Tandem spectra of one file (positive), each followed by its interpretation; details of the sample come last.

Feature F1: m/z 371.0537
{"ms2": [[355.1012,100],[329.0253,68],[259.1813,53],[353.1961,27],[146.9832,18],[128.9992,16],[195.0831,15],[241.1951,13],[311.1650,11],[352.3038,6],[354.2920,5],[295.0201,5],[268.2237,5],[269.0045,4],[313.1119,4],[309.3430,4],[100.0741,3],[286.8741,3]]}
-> Reads as metal adduct ion. A better scan would help confirm this. Retention 79.5 min.

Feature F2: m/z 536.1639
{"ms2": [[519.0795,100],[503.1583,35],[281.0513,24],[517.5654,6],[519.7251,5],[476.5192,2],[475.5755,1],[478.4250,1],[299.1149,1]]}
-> Reads as siloxane background ion. A better scan would help confirm this. Retention 79.7 min.

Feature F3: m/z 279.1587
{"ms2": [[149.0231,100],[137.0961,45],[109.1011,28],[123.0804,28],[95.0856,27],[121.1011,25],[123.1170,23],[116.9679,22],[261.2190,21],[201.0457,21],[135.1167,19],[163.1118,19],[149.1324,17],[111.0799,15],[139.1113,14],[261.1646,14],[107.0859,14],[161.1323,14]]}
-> Likely formula C16H22O4 ([M+H]+, ion C16H23O4+). Likely class: Benzene and substituted derivatives. Retention 79.7 min.
Peak assignments: 95.0856: C7H11+; 107.0859: C8H11+; 109.1011: C8H13+; 111.0799: C7H11O+; 121.1011: C9H13+; 123.0804: C8H11O+; 123.1170: C9H15+; 135.1167: C10H15+; 137.0961: C9H13O+; 139.1113: C9H15O+; 149.0231: C8H5O3+; 149.1324: C11H17+; 161.1323: C12H17+; 163.1118: C11H15O+
Ranked candidates for C16H22O4 [M+H]+: Dibutyl phthalate, CCCCOC(=O)c1ccccc1C(=O)OCCCC 0.26; MEHP, CCCCC(CC)COC(=O)c1ccccc1C(=O)O 0.09; Diisobutyl phthalate, CC(C)COC(=O)c1ccccc1C(=O)OCC(C)C 0.08; Octyl hydrogen phthalate, CCCCCCCCOC(=O)c1ccccc1C(=O)O 0.04; none of these 0.53

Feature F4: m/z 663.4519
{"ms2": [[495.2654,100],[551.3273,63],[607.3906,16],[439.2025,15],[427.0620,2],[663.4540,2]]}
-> Likely Tris(2,4-di-tert-butylphenyl)phosphate, CC(C)(C)c1ccc(OP(=O)(Oc2ccc(C(C)(C)C)cc2C(C)(C)C)Oc2ccc(C(C)(C)C)cc2C(C)(C)C)c(C(C)(C)C)c1 (C42H63O4P, [M+H]+). Likely class: Organic phosphoric acids and derivatives. Retention 79.8 min.
Peak assignments: 439.2025: C26H32O4P+; 495.2654: C30H40O4P+; 551.3273: C34H48O4P+; 607.3906: C38H56O4P+ (C4H8 lost); 663.4540: C42H64O4P+ precursor
Ranked candidates for C42H63O4P [M+H]+: Tris(2,4-di-tert-butylphenyl)phosphate, CC(C)(C)c1ccc(OP(=O)(Oc2ccc(C(C)(C)C)cc2C(C)(C)C)Oc2ccc(C(C)(C)C)cc2C(C)(C)C)c(C(C)(C)C)c1 0.80; tris(3,5-ditert-butylphenyl) phosphate, CC(C)(C)c1cc(OP(=O)(Oc2cc(C(C)(C)C)cc(C(C)(C)C)c2)Oc2cc(C(C)(C)C)cc(C(C)(C)C)c2)cc(C(C)(C)C)c1 0.04; none of these 0.16

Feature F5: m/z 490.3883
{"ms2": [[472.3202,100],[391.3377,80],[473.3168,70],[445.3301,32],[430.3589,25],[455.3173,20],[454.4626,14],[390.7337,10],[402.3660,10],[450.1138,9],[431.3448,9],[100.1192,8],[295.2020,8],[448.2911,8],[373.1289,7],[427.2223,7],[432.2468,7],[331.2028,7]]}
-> Best ion formula, uncertain: C30H52NO4+. Retention 79.8 min.

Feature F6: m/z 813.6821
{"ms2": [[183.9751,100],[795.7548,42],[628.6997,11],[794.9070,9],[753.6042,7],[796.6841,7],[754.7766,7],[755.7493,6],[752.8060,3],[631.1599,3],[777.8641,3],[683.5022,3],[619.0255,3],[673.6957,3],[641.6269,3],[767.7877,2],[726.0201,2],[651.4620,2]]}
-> Best ion formula, uncertain: C47H94N2O6P+. A better scan would help confirm this. Retention 79.9 min.

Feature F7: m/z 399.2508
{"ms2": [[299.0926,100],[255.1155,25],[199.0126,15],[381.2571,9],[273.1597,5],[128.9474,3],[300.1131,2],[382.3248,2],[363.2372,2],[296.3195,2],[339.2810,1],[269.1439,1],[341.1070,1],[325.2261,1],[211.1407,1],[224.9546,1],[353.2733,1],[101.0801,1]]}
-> The ion is C18H40O7P+. A better scan would help confirm this. Much of the strong signal is not assigned to this ion. Retention 80.1 min.

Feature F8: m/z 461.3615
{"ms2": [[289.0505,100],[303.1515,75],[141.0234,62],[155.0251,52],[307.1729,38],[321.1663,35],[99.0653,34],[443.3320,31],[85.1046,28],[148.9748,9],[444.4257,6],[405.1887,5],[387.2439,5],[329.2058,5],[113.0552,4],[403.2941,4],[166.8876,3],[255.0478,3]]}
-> The ion is C29H49O4+. A better scan would help confirm this. Much of the strong signal is not assigned to this ion. Retention 80.3 min.

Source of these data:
Source: Mus musculus
Mass spectrometer: LTQ Orbitrap Velos Pro
Study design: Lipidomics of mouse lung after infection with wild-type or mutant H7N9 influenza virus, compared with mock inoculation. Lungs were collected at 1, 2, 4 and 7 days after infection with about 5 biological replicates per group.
Sample: method: lipidomics LC-MS/MS positive mode, LTQ Orbitrap Velos Pro; material: lung; time: 1 days
Project: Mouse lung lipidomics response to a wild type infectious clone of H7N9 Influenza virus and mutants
